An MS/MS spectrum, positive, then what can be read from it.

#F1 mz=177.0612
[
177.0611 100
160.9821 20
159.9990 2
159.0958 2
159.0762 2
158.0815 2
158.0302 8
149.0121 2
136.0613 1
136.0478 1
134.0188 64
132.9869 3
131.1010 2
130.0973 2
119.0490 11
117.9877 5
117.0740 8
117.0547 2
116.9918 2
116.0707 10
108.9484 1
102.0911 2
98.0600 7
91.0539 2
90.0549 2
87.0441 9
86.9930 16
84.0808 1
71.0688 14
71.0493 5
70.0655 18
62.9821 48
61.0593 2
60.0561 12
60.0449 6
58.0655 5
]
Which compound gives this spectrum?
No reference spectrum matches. No confident formula. Fragments with one fitting formula: 98.0600 C5H8NO+. It comes off at 0.3 min.

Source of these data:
Organism: Rattus
MS platform: Q Exactive
Preparation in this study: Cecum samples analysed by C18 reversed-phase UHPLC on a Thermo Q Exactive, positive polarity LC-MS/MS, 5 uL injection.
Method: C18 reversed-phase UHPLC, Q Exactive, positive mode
Material: cecum
Title: SEED - Rat Cecum
